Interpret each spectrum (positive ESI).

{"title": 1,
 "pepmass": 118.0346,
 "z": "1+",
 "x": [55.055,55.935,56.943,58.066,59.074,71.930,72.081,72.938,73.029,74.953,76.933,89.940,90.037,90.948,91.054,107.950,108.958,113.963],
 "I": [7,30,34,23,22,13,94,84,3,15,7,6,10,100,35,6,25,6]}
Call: Unknown. The spectrum may be mixed. It comes off at 1.1 min. CE 30.

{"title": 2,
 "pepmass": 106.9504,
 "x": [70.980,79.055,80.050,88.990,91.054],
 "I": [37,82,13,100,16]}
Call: Unknown. It comes off at 1.2 min. CE 30.

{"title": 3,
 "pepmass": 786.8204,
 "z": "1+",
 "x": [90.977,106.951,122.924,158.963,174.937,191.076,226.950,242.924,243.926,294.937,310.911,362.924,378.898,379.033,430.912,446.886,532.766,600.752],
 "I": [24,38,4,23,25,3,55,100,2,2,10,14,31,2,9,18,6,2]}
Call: Likely salt cluster ion: C11H7O18F6Na9K+. Estimated probability 0.91. It comes off at 1.2 min. CE 30.

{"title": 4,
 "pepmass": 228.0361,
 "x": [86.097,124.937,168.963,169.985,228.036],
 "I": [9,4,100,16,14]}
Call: Likely inorganic or metal-containing ion. Estimated probability 0.80. It comes off at 1.3 min. CE 30.

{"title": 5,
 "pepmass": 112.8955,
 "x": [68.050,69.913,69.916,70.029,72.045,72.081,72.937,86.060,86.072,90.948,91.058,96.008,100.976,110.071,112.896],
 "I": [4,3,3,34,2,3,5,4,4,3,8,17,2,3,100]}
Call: Unassigned. It comes off at 1.3 min. CE 30.

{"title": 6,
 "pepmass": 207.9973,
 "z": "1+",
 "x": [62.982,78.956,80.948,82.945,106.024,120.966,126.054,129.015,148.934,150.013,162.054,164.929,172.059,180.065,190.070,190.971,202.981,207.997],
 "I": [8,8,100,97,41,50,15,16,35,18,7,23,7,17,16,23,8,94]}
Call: Likely formula C3H8NO6P ([M+Na]+, ion C3H8NNaO6P+). It comes off at 1.4 min. CE 30.

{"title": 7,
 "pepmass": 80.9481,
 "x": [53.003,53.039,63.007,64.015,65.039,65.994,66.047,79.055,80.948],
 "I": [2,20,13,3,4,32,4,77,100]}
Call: Unknown. It comes off at 1.5 min. CE 30.

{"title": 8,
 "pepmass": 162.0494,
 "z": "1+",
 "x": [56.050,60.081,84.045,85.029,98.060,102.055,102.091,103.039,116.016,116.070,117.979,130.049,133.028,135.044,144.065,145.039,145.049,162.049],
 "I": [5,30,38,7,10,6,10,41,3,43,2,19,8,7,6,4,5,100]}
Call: Unassigned. The spectrum may be mixed. It comes off at 1.5 min. CE 30.

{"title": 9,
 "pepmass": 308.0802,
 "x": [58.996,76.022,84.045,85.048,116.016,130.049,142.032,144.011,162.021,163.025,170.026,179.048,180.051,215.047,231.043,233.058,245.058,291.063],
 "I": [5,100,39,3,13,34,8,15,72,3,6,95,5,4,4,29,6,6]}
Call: Small ions: 130.049 C5H8NO3+, 84.045 C4H6NO+. The spectrum may be mixed. It comes off at 1.6 min. CE 30.

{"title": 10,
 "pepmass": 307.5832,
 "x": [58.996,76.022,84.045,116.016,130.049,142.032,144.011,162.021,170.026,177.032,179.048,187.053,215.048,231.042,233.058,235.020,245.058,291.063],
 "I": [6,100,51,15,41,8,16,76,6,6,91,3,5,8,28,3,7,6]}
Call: Small ions: 84.045 C4H6NO+. The spectrum may be mixed. It comes off at 1.7 min. CE 30.

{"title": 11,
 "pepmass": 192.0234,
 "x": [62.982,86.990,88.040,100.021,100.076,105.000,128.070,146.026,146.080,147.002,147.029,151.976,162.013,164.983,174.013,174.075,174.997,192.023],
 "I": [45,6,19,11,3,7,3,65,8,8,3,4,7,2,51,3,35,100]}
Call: Losses from the precursor: NH3 to 174.997, H2O to 174.013, CH3NO to 147.002, C5H7NO3 to 62.982. It comes off at 1.8 min. CE 30.

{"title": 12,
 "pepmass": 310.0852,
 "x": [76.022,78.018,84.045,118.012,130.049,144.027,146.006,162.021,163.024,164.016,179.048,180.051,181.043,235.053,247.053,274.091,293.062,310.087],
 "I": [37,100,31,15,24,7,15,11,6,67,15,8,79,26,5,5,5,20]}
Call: Small ions: 130.049 C5H8NO3+, 84.045 C4H6NO+. It comes off at 1.8 min. CE 30.

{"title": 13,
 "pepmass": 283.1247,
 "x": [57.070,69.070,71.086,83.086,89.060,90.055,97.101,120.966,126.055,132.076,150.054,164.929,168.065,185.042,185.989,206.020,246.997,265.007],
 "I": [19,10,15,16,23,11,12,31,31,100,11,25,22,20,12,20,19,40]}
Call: Best ion formula, uncertain: C11H20N2NaO5+. The call may need more than this one scan. It comes off at 1.8 min. CE 30.

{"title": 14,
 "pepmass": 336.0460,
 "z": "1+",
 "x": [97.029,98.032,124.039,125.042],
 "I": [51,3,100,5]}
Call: Likely nicotinate mononucleotide, O=C([O-])c1ccc[n+](C2OC(COP(=O)(O)O)C(O)C2O)c1 (C11H14NO9P, [M+H]+). Estimated probability 0.81. It comes off at 1.9 min. CE 30.
Peak formulas, by exact mass: 124.039 C6H6NO2+ from *[n+]1cccc(C(=O)[O-])c1; 97.029 C5H5O2+
Ranked candidates for C11H14NO9P [M+H]+: nicotinate mononucleotide, O=C([O-])c1ccc[n+](C2OC(COP(=O)(O)O)C(O)C2O)c1, p=0.81; O=C(O)c1cccc[n+]1C1OC(COP(=O)([O-])O)C(O)C1O, p=0.05; O=C(OC1OC(COP(=O)(O)O)C(O)C1O)c1cccnc1, p=0.04; COP(=O)([O-])OC1OC([n+]2cccc(C(=O)O)c2)C(O)C1O, p=0.03; not listed, p=0.07

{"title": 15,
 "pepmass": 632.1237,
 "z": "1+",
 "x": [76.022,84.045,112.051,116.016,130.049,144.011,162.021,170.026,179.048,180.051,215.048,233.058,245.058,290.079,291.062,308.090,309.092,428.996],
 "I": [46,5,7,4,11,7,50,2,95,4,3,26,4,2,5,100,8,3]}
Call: Small ions: 130.049 C5H8NO3+, 112.051 C4H6N3O+, 84.045 C4H6NO+. It comes off at 2.3 min. CE 30.

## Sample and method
Sample origin: Homo sapiens
Genotype: SIRT3 knockdown (shSIRT3)
Material: colorectal cancer cells
Strain: RKO
Method: positive mode, HSS T3 reversed phase
Time: 72 h pyruvate deprivation
Treatment: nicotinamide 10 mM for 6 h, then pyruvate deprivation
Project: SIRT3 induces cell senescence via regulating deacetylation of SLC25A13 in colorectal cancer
